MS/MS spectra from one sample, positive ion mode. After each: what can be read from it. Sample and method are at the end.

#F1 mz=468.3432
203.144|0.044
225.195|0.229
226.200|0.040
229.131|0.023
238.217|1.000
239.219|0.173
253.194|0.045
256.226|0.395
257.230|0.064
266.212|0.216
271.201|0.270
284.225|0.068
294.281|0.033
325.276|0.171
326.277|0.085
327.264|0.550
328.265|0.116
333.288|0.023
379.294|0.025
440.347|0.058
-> Ion formula probably C25H46N3O5+. Estimated probability 0.65. RT = 6.4 min

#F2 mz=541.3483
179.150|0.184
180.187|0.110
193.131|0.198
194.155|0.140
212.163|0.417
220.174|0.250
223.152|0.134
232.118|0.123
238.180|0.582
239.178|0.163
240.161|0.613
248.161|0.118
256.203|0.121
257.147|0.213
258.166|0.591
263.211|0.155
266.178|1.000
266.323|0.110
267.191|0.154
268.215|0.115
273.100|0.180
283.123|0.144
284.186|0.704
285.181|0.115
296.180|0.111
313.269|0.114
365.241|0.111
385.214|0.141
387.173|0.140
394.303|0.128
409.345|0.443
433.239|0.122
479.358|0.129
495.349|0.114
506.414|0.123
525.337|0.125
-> Ion formula probably C28H49N2O8+. Estimated probability 0.81. RT = 6.5 min.
Possible structures for C28H48N2O8 [M+H]+ (probability): Serratamolide B, CCCCCCC=CCC1CC(O)=NC(CO)C(=O)OC(CCCCCCC)CC(O)=NC(CO)C(=O)O1, p=16%; other, p=84%

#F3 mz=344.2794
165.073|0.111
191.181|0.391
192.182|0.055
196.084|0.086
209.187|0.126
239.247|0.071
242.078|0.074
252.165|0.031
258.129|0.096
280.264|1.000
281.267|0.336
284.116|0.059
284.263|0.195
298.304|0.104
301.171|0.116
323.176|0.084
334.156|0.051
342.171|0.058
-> Precursor loses CH2O2 + H2O to 280.264. Ion formula C19H38NO4+; adduct and structure open. RT = 6.6 min

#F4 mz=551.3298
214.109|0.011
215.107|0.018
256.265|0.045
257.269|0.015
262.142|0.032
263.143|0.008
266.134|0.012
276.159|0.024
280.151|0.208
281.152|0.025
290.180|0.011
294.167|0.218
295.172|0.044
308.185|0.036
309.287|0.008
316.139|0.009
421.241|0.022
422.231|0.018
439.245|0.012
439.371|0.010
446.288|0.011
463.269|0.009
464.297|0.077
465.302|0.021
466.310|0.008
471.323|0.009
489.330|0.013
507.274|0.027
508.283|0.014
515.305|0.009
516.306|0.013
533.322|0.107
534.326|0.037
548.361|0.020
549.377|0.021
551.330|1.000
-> Ion formula probably C27H48N2NaO8+. Estimated probability 0.66. RT = 6.7 min

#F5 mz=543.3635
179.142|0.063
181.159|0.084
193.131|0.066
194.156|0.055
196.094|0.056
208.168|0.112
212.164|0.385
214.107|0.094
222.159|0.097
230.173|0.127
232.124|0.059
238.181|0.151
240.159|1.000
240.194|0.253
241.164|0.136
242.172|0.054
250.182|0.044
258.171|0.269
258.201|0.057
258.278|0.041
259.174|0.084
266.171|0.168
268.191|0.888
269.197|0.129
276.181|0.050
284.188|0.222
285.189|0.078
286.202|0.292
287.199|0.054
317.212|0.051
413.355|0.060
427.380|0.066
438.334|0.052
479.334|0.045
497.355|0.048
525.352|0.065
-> [M+H]+ of C28H50N2O8; a weak lead is Serratamolide C, CCCCCCCCCC1CC(=O)NC(CO)C(=O)OC(CCCCCCC)CC(=O)NC(CO)C(=O)O1 or something close to it. Estimated probability 0.51. RT = 6.7 min.
Possible structures for C28H50N2O8 [M+H]+ (probability): Serratamolide C, CCCCCCCCCC1CC(=O)NC(CO)C(=O)OC(CCCCCCC)CC(=O)NC(CO)C(=O)O1, p=28%; other, p=72%

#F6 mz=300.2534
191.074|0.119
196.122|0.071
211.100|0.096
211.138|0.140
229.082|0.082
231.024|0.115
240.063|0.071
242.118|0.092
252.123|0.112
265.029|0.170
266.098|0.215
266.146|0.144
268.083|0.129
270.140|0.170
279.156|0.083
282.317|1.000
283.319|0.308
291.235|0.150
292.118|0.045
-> Ion formula probably C17H34NO3+. This scan alone may not settle the call. Much of the strong signal is not assigned to this ion. RT = 6.8 min

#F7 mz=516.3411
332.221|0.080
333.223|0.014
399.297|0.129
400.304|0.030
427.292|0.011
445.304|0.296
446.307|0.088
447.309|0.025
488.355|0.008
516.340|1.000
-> C27H47N3NaO5+; most likely C27H47N3O5 as [M+Na]+. No structure assigned. Estimated probability 0.75. RT = 6.9 min

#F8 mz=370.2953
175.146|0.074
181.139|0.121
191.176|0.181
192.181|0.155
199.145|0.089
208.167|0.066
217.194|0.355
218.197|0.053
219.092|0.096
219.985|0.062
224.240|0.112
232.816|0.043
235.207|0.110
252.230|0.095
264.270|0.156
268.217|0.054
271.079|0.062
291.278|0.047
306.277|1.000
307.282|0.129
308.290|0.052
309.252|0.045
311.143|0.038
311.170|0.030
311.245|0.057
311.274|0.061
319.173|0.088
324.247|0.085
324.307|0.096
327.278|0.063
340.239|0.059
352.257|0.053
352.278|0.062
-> Ion formula C21H40NO4+; adduct and structure open. This scan alone may not settle the call. RT = 6.9 min

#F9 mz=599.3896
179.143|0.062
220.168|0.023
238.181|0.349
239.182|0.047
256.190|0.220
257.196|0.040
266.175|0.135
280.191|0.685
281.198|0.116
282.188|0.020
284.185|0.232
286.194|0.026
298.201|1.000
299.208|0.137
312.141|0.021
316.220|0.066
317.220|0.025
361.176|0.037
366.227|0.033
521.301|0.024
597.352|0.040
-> C31H55N2O9+; most likely C31H54N2O9 as [M+H]+. No structure assigned. Estimated probability 0.74. RT = 6.9 min

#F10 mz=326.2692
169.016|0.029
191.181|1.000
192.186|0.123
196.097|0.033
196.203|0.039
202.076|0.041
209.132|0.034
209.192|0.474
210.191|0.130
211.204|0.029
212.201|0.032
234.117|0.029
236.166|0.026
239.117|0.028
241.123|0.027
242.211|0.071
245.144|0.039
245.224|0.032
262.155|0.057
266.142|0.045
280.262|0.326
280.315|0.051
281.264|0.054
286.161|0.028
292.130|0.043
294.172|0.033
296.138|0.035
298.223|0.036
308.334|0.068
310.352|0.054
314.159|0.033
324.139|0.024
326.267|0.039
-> Ion formula probably C19H36NO3+. RT = 7.0 min

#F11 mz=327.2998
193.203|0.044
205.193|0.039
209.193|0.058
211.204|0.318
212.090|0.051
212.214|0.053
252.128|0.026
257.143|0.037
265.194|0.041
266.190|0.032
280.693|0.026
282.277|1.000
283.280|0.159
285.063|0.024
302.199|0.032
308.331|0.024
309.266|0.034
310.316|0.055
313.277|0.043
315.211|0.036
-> Ion formula probably C19H39N2O2+. RT = 7.2 min

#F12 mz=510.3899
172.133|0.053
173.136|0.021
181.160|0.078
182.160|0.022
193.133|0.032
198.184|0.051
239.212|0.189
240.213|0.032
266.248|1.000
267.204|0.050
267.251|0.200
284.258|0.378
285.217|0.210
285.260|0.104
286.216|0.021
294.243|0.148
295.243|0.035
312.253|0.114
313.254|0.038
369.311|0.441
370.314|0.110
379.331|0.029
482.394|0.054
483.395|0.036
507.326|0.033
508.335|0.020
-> Tentative formulas, best first: C28H52N3O5+ (score 0.35, explains 64%). RT = 7.3 min

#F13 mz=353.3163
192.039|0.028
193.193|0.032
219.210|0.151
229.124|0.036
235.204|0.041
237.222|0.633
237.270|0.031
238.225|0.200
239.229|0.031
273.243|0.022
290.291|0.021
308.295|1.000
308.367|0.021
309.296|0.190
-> Precursor loses CH3NO to 308.295. Tentative formulas, best first: C21H41N2O2+ (score 0.50, explains 49%). RT = 7.4 min

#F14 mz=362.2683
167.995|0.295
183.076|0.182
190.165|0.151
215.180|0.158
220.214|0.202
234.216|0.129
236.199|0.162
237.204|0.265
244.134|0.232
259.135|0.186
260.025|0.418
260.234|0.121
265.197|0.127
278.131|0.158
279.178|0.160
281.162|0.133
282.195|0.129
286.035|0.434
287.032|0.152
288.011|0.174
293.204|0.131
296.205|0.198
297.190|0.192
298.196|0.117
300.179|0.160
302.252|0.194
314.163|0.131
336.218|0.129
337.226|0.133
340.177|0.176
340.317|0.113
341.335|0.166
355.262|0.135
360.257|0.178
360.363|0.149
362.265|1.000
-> Ion formula probably C20H37NNaO3+. Another ion of the same compound would help confirm this. Much of the strong signal is not assigned to this ion. RT = 7.4 min

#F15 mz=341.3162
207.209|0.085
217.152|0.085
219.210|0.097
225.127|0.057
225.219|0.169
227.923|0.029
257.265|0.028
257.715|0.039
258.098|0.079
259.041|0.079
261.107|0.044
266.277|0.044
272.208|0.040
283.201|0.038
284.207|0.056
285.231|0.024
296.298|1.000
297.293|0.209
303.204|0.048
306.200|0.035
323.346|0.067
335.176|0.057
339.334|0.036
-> Ion formula C20H41N2O2+; adduct and structure open. Another ion of the same compound would help confirm this. RT = 7.5 min

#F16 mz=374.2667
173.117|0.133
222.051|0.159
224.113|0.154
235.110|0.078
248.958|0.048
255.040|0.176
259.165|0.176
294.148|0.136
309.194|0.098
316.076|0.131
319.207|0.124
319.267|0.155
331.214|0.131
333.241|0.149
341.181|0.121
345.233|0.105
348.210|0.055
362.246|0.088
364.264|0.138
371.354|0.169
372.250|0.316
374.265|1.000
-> Ion formula C21H37NNaO3+; adduct and structure open. Another ion of the same compound would help confirm this. RT = 7.6 min

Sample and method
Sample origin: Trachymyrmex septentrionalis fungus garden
Mass spectrometer: maXis
Study design: Fungus garden samples from the ant Trachymyrmex septentrionalis were collected at several sites and extracted for untargeted LC-MS/MS. The data serve as a test set for the Network Annotation Propagation tool, with no experimental comparison.
Material: fungus garden
Method: C18 reversed phase, ESI, maXis Q-TOF
Extract: dichloromethane/methanol
Dataset: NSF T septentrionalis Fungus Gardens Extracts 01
